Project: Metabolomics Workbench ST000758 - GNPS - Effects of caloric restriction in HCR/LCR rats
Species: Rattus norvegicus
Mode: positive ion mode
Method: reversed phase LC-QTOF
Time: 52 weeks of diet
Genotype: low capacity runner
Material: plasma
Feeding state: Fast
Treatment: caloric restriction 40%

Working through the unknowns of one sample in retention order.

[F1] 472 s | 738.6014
Mz = 147.1164; rel_int = 3
Mz = 161.1322; rel_int = 3
Mz = 243.2097; rel_int = 3
Mz = 317.2112; rel_int = 8; label = C20H29O3+
Mz = 335.2218; rel_int = 10; label = C20H31O4+
Mz = 353.2313; rel_int = 2
Mz = 369.3516; rel_int = 100; label = C27H45+
Mz = 685.5529; rel_int = 4; label = C47H73O3+ (loss of 2 H2O + NH3)
Mz = 703.5646; rel_int = 12; label = C47H75O4+ (loss of H2O + NH3)
Mz = 721.5746; rel_int = 3
Mz = 738.6013; rel_int = 34; label = precursor
Interpretation: Tentatively CCCCCC(O)C=CC1C(O)CC(=O)C1CC=CCCCC(=O)OC1CCC2(C)C(=CCC3C2CCC2(C)C(C(C)CCCC(C)C)CCC32)C1 or a related isomer (C47H76O5, [M+NH4]+). Class: Steroids and steroid derivatives. Confidence 0.51.
Possible structures for C47H76O5 [M+NH4]+ (probability): CCCCCC(O)C=CC1C(O)CC(=O)C1CC=CCCCC(=O)OC1CCC2(C)C(=CCC3C2CCC2(C)C(C(C)CCCC(C)C)CCC32)C1, p=0.30; something else, p=0.70

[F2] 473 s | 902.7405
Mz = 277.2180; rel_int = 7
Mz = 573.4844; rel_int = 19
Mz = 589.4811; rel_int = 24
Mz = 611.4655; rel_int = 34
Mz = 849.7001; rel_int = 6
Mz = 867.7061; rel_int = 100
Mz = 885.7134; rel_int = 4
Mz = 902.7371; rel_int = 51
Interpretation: Mass differences fit H2O + NH3 to 867.7061. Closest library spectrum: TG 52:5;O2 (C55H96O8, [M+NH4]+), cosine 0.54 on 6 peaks; too weak to name it.

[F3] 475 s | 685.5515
Mz = 135.1179; rel_int = 2
Mz = 147.1172; rel_int = 4
Mz = 161.1322; rel_int = 4
Mz = 175.1481; rel_int = 2
Mz = 243.2109; rel_int = 3
Mz = 287.2728; rel_int = 2
Mz = 299.2011; rel_int = 2
Mz = 317.2114; rel_int = 26; label = C20H29O3+
Mz = 369.3514; rel_int = 91; label = C27H45+
Mz = 411.3112; rel_int = 3
Mz = 412.3153; rel_int = 4
Mz = 552.5051; rel_int = 7
Mz = 668.6024; rel_int = 2
Mz = 685.5536; rel_int = 100; label = precursor
Interpretation: Best ion formula, uncertain: C47H73O3+. Confidence 0.57.
Possible structures (probability): CCCCCC(O)C=CC1C(=O)C=CC1CC=CCCCC(=O)OC1CCC2(C)C(=CCC3C2CCC2(C)C(C(C)CCCC(C)C)CCC32)C1 as [M+H-H2O]+, p=0.12; CCCCCC=CC=C1C(=O)C=CC1CC=CCCCC(=O)OC1CCC2(C)C(=CCC3C2CCC2(C)C(C(C)CCCC(C)C)CCC32)C1 as [M+H]+ (in silico), p=0.05; CCCCCC(O)C=CC1C(O)CC(=O)C1CC=CCCCC(=O)OC1CCC2(C)C(=CCC3C2CCC2(C)C(C(C)CCCC(C)C)CCC32)C1 as [M+H-2H2O]+, p=0.05; something else, p=0.78

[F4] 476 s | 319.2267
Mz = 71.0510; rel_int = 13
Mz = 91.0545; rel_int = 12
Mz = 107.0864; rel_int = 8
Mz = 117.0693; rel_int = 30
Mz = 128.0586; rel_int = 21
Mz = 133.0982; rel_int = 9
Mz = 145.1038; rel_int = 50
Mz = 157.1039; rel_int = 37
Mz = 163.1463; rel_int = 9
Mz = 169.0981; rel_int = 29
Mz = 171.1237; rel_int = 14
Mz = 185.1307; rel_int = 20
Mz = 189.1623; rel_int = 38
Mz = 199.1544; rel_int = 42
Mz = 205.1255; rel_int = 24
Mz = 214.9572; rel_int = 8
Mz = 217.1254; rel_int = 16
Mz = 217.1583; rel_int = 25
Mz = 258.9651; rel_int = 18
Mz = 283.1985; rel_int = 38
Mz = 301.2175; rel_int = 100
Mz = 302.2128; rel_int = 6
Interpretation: Mass differences fit H2O to 301.2175. Low-mass fragments fit 171.1237 C7H15N4O+, 117.0693 C9H9+, 107.0864 C8H11+, 91.0545 C7H7+.

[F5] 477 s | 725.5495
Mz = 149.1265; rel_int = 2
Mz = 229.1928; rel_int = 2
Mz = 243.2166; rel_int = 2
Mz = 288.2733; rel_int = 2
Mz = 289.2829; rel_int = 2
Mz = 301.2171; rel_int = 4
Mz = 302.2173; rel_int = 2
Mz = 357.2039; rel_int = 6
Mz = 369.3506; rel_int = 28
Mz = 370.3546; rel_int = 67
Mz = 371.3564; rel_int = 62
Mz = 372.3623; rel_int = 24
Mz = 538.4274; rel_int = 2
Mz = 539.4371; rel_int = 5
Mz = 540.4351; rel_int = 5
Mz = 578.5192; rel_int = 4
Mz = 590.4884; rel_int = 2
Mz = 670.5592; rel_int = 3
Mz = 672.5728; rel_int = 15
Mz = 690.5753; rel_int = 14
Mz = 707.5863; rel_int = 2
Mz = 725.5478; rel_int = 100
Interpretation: Best ion formula, uncertain: C47H74NaO4+. This ion alone may not settle the call.

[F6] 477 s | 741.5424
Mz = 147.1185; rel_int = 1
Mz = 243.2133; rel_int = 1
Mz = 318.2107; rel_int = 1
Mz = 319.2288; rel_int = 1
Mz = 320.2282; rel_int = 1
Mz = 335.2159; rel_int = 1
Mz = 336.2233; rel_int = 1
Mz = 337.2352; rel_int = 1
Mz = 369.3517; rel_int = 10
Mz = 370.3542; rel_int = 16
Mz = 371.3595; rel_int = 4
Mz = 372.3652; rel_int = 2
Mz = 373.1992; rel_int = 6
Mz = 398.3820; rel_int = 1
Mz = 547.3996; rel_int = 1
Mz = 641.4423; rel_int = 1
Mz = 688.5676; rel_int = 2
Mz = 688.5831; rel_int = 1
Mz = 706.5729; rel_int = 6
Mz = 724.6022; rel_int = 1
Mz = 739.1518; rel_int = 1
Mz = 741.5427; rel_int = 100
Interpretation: Best ion formula, uncertain: C47H74NaO5+. This ion alone may not settle the call.

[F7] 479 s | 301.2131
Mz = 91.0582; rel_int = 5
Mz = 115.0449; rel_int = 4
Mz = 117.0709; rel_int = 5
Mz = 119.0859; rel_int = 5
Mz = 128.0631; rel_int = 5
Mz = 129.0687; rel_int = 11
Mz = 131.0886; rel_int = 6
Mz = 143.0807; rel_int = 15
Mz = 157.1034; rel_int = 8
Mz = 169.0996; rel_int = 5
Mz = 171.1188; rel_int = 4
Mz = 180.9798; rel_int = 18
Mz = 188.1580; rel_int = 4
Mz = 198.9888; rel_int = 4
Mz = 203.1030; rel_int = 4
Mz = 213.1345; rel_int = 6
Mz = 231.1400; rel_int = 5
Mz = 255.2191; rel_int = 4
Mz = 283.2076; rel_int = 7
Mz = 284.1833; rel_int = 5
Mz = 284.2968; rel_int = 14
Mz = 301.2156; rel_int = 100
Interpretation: Best ion formula, uncertain: C18H30NaO2+.

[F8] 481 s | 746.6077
Mz = 147.1154; rel_int = 2
Mz = 161.1318; rel_int = 4; label = C12H17+
Mz = 175.1477; rel_int = 3
Mz = 215.1788; rel_int = 2
Mz = 243.2119; rel_int = 2
Mz = 325.2151; rel_int = 8; label = C22H29O2+
Mz = 343.2279; rel_int = 4; label = C22H31O3+
Mz = 367.3414; rel_int = 2
Mz = 369.3508; rel_int = 100; label = C27H45+
Mz = 370.3568; rel_int = 3
Mz = 377.2290; rel_int = 4
Mz = 693.5593; rel_int = 19; label = C49H73O2+ (loss of 2 H2O + NH3)
Mz = 711.5637; rel_int = 7
Mz = 727.5588; rel_int = 5
Interpretation: Likely the lipid CE 22:6;O2 (C49H76O4, [M+NH4]+). Confidence 0.81.

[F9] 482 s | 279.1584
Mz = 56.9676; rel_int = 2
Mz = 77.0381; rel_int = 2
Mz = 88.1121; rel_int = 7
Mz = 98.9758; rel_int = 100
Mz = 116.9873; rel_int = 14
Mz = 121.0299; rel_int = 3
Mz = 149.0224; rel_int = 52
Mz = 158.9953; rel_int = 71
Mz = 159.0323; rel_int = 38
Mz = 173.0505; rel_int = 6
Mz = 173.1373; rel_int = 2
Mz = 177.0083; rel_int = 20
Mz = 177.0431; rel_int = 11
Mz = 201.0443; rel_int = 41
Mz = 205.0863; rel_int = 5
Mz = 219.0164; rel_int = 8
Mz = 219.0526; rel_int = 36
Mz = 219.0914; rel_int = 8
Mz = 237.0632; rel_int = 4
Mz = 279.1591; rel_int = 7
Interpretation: Likely calcium adduct ion: CaC10H27N2O4+. Confidence 0.73.

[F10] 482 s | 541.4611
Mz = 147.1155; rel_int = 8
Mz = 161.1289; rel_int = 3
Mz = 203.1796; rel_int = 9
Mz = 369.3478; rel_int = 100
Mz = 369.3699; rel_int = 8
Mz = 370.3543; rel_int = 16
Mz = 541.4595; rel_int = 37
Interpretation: Best ion formula, uncertain: C36H61O3+. This scan alone may not settle the call. Some main peaks are unassigned, so the spectrum may be mixed.

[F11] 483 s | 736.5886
Mz = 147.1161; rel_int = 2
Mz = 161.1315; rel_int = 3
Mz = 243.2108; rel_int = 2
Mz = 315.1949; rel_int = 6; label = C20H27O3+
Mz = 333.2043; rel_int = 8
Mz = 351.2160; rel_int = 20; label = C20H31O5+
Mz = 369.3503; rel_int = 100; label = C27H45+
Mz = 383.3656; rel_int = 4
Mz = 437.3243; rel_int = 5
Mz = 463.3409; rel_int = 4
Mz = 603.5322; rel_int = 6
Mz = 683.5368; rel_int = 2
Mz = 701.5461; rel_int = 8
Mz = 719.5565; rel_int = 27
Mz = 736.5876; rel_int = 53; label = precursor
Interpretation: Best ion formula, uncertain: C47H78NO5+. This ion alone may not settle the call. Confidence 0.62.

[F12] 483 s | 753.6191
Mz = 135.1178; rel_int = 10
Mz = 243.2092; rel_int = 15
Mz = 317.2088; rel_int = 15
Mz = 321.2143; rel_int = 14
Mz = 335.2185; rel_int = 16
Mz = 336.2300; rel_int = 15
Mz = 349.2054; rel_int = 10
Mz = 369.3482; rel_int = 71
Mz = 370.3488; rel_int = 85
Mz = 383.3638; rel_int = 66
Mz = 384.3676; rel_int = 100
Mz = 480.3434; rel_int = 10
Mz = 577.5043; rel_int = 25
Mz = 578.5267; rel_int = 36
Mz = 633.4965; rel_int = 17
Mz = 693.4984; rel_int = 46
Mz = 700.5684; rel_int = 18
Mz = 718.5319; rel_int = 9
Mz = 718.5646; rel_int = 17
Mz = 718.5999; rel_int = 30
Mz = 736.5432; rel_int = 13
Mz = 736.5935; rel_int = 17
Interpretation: Mass differences fit NH3 to 736.5935. Low-mass fragments fit 135.1178 C10H15+.

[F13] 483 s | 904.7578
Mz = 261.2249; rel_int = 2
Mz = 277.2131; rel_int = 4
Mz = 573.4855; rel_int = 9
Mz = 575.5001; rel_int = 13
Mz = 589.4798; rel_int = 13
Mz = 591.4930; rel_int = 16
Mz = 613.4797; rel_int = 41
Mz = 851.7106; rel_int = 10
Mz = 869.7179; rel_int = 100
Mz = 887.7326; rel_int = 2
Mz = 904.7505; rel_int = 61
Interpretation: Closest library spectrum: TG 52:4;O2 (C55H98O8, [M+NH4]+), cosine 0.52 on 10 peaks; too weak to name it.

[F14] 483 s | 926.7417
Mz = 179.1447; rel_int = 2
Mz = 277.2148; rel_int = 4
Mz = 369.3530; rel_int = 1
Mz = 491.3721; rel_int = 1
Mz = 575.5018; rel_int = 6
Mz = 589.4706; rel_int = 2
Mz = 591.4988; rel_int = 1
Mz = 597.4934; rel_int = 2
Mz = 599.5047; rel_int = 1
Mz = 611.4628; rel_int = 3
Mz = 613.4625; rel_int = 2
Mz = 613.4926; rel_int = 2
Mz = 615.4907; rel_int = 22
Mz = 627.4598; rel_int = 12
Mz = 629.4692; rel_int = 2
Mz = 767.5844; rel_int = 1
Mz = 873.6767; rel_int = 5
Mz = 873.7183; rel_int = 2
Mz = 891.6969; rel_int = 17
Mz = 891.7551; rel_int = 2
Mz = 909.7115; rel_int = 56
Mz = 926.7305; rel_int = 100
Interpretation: Best ion formula, uncertain: C55H101NNaO8+. This ion alone may not settle the call.

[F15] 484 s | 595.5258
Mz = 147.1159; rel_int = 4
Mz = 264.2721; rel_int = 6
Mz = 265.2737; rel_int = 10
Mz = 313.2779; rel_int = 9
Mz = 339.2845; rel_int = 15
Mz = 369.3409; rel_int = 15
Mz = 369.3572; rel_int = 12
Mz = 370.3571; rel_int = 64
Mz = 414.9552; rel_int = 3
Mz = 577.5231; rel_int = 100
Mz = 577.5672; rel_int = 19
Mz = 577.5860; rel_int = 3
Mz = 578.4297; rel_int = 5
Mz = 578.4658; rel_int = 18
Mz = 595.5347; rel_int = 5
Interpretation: Best ion formula, uncertain: C37H71O5+.

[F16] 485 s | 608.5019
Mz = 147.1177; rel_int = 3
Mz = 205.1221; rel_int = 3
Mz = 223.1339; rel_int = 12; label = C13H19O3+
Mz = 243.2108; rel_int = 2
Mz = 369.3512; rel_int = 100; label = C27H45+
Mz = 591.4738; rel_int = 28
Mz = 608.5037; rel_int = 4; label = precursor
Interpretation: Tentatively Cc1ccc(OCCCCCC(=O)OC2CCC3(C)C(=CCC4C3CCC3(C)C(C(C)CCCC(C)C)CCC43)C2)cc1 or a related isomer (C40H62O3, [M+NH4]+). Class: Steroids and steroid derivatives. Confidence 0.51.
Possible structures for C40H62O3 [M+NH4]+ (probability): CCCCCCOc1ccc(C(=O)OC2CCC3(C)C(=CCC4C3CCC3(C)C(C(C)CCCC(C)C)CCC43)C2)cc1, p=0.30; Cc1ccc(OCCCCCC(=O)OC2CCC3(C)C(=CCC4C3CCC3(C)C(C(C)CCCC(C)C)CCC43)C2)cc1, p=0.20; CCCCCCCCC1CCC2C3CC=C4CC(OC(=O)Oc5ccc(CCCCCC)cc5)CCC4(C)C3CCC12C, p=0.07; CCCCCCOc1ccccc1C(=O)OC1CCC2(C)C(=CCC3C2CCC2(C)C(C(C)CCCC(C)C)CCC32)C1, p=0.04; something else, p=0.39

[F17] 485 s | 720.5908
Mz = 147.1166; rel_int = 2
Mz = 161.1317; rel_int = 3
Mz = 243.2103; rel_int = 2
Mz = 299.2003; rel_int = 4
Mz = 317.2114; rel_int = 26; label = C20H29O3+
Mz = 335.2220; rel_int = 3
Mz = 369.3521; rel_int = 100; label = C27H45+
Mz = 685.5541; rel_int = 43; label = C47H73O3+ (loss of H2O + NH3)
Mz = 703.5631; rel_int = 14
Mz = 720.5897; rel_int = 26; label = precursor
Interpretation: Tentatively CCCCCC(O)C=CC1C(=O)C=CC1CC=CCCCC(=O)OC1CCC2(C)C(=CCC3C2CCC2(C)C(C(C)CCCC(C)C)CCC32)C1 (C47H74O4, [M+NH4]+). Class: Steroids and steroid derivatives. Confidence 0.60.
Possible structures for C47H74O4 [M+NH4]+ (probability): CCCCCC(O)C=CC1C(=O)C=CC1CC=CCCCC(=O)OC1CCC2(C)C(=CCC3C2CCC2(C)C(C(C)CCCC(C)C)CCC32)C1, p=0.60; something else, p=0.40

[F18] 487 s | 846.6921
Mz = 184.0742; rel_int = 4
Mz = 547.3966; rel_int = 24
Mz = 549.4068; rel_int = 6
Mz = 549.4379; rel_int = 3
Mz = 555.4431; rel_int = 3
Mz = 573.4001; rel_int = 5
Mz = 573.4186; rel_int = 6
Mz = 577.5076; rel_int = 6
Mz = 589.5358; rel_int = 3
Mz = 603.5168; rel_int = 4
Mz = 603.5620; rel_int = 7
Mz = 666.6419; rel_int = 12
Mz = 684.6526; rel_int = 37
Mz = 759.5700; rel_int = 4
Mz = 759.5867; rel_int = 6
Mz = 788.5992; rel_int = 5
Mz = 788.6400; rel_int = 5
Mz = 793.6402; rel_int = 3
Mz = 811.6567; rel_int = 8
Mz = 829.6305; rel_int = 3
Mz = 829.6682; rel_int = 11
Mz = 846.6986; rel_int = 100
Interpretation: Mass differences fit NH3 to 829.6682, H2O + NH3 to 811.6567.

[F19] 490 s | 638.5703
Mz = 337.2741; rel_int = 6; label = C21H37O3+
Mz = 339.2893; rel_int = 16; label = C21H39O3+
Mz = 341.3054; rel_int = 9; label = C21H41O3+
Mz = 603.5339; rel_int = 100; label = C39H71O4+ (loss of H2O + NH3)
Mz = 621.5451; rel_int = 3
Mz = 638.5707; rel_int = 22; label = precursor
Interpretation: Ion C39H76NO5+, likely [M+NH4]+ of C39H72O5; structure open. Class: Glycerolipids. Confidence 0.85.

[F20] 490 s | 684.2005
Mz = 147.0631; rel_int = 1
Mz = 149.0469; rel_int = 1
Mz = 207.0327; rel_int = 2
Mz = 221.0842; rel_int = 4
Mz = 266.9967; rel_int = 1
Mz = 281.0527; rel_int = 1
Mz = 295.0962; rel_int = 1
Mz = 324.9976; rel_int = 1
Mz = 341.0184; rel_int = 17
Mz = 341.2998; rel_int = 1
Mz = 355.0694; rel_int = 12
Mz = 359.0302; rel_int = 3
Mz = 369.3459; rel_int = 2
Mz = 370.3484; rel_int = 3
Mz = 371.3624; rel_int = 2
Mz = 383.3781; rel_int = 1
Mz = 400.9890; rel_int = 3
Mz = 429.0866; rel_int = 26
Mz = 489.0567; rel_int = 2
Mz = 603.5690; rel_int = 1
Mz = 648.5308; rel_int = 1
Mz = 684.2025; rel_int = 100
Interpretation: Likely siloxane background ion. Confidence 0.95.

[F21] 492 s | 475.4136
Mz = 107.0497; rel_int = 50; label = C7H7O+
Mz = 121.0609; rel_int = 3
Mz = 147.0790; rel_int = 3
Mz = 149.0594; rel_int = 89; label = C9H9O2+
Mz = 149.9409; rel_int = 3
Mz = 163.1144; rel_int = 20
Mz = 167.0692; rel_int = 39
Mz = 205.1205; rel_int = 7
Mz = 359.3388; rel_int = 3
Mz = 414.9518; rel_int = 2
Mz = 419.3508; rel_int = 100; label = C27H47O3+ (loss of C4H8)
Interpretation: Tentatively octadecyl 3-(3-tert-butyl-4-hydroxyphenyl)propanoate, CCCCCCCCCCCCCCCCCCOC(=O)CCc1ccc(O)c(C(C)(C)C)c1 or a related isomer (C31H54O3, [M+H]+). Class: Fatty Acyls. Confidence 0.58.
Possible structures for C31H54O3 [M+H]+ (probability): octadecyl 3-(3-tert-butyl-4-hydroxyphenyl)propanoate, CCCCCCCCCCCCCCCCCCOC(=O)CCc1ccc(O)c(C(C)(C)C)c1, p=0.58; tetradecyl 3-(3,5-ditert-butyl-4-hydroxyphenyl)propanoate, CCCCCCCCCCCCCCOC(=O)CCc1cc(C(C)(C)C)c(O)c(C(C)(C)C)c1, p=0.06; octadecan-2-yl 3-(3-tert-butyl-4-hydroxyphenyl)propanoate, CCCCCCCCCCCCCCCCC(C)OC(=O)CCc1ccc(O)c(C(C)(C)C)c1, p=0.04; octadecyl 3-(2-tert-butyl-4-hydroxyphenyl)propanoate, CCCCCCCCCCCCCCCCCCOC(=O)CCc1ccc(O)cc1C(C)(C)C, p=0.04; something else, p=0.28

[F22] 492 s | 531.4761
Mz = 57.0704; rel_int = 4
Mz = 104.9996; rel_int = 8
Mz = 107.0498; rel_int = 20; label = C7H7O+
Mz = 107.0631; rel_int = 6
Mz = 121.0620; rel_int = 8
Mz = 149.0590; rel_int = 56
Mz = 163.1122; rel_int = 7; label = C11H15O+
Mz = 167.0680; rel_int = 30
Mz = 219.1694; rel_int = 6
Mz = 261.1891; rel_int = 5
Mz = 419.3548; rel_int = 69; label = C27H47O3+ (loss of C8H16)
Mz = 475.4149; rel_int = 100; label = C31H55O3+ (loss of C4H8)
Mz = 531.4774; rel_int = 44; label = precursor
Interpretation: [M+H]+ of C35H62O3; probably Irganox 1076, CCCCCCCCCCCCCCCCCCOC(=O)CCc1cc(C(C)(C)C)c(O)c(C(C)(C)C)c1 or a near isomer. Class: Fatty Acyls. Confidence 0.77.
Possible structures for C35H62O3 [M+H]+ (probability): Irganox 1076, CCCCCCCCCCCCCCCCCCOC(=O)CCc1cc(C(C)(C)C)c(O)c(C(C)(C)C)c1, p=0.77; something else, p=0.23
